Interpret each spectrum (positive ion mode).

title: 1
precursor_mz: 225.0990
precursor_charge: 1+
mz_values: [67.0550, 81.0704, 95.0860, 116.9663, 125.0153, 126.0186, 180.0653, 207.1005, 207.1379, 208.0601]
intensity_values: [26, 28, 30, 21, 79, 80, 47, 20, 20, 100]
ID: Fragments with one fitting formula: 95.0860 C7H11+, 81.0704 C6H9+, 67.0550 C5H7+. tR 177 s.

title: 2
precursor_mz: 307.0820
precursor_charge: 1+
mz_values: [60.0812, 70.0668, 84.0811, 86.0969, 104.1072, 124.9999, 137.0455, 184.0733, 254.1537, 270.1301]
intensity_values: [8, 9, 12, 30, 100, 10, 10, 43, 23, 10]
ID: Fragments with one fitting formula: 104.1072 C5H14NO+, 86.0969 C5H12N+, 84.0811 C5H10N+, 60.0812 C3H10N+. tR 177 s.

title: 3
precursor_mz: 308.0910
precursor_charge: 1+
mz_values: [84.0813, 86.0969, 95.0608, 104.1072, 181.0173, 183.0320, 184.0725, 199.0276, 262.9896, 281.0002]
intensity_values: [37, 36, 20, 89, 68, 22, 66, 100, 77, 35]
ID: Fragments with one fitting formula: 104.1072 C5H14NO+, 95.0608 C5H7N2+, 86.0969 C5H12N+, 84.0813 C5H10N+. tR 177 s.

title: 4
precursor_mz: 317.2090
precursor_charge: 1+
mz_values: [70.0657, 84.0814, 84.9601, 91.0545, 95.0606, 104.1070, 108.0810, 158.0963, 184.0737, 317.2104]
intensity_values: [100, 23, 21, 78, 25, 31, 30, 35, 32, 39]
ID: Fragments with one fitting formula: 108.0810 C7H10N+, 104.1070 C5H14NO+, 95.0606 C5H7N2+, 91.0545 C7H7+, 84.0814 C5H10N+, 70.0657 C4H8N+. tR 177 s.

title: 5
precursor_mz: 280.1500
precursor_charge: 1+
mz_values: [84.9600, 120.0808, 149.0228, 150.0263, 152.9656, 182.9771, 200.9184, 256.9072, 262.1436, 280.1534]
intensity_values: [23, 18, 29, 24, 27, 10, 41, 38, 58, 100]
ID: Likely inorganic or metal-containing ion. A better scan would help confirm this. Estimated probability 0.78. tR 178 s.

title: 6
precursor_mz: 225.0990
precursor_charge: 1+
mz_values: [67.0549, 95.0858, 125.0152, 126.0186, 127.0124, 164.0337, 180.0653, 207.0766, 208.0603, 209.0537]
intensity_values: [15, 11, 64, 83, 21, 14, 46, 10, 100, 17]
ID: Fragments with one fitting formula: 95.0858 C7H11+, 67.0549 C5H7+. tR 178 s.

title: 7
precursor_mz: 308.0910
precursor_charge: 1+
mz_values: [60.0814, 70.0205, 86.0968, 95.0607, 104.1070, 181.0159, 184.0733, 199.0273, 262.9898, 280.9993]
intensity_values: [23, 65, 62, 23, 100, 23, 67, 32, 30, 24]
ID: Fragments with one fitting formula: 104.1070 C5H14NO+, 95.0607 C5H7N2+, 86.0968 C5H12N+, 60.0814 C3H10N+. tR 179 s.

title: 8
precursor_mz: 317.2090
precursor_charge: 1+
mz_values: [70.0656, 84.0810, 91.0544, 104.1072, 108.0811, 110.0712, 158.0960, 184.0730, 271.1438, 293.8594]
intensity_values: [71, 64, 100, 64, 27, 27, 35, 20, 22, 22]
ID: Ion formula probably C15H29N2O5+. A better scan would help confirm this. Estimated probability 0.80. tR 179 s.
Structure candidates for C15H28N2O5 [M+H]+, most likely first: 9-[[(5S)-5-amino-5-carboxypentyl]amino]-9-oxononanoic acid, NC(CCCCNC(=O)CCCCCCCC(=O)O)C(=O)O (25%); 9-[[(1S)-5-amino-1-carboxypentyl]amino]-9-oxononanoic acid, NCCCCC(NC(=O)CCCCCCCC(=O)O)C(=O)O (in silico) (6%); not listed (69%)
Annotated peaks: 158.0960 = C11H12N+ loss of C4H17NO5; 108.0811 = C7H10N+; 104.1072 = C5H14NO+; 91.0544 = C7H7+; 84.0810 = C5H10N+; 70.0656 = C4H8N+

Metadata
Sample origin: Papio
Instrument: Q Exactive
Preparation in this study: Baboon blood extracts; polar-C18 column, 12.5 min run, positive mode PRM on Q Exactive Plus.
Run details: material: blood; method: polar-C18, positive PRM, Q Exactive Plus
Study: Massive UTEP BB Pos PRM 04192019
Accession: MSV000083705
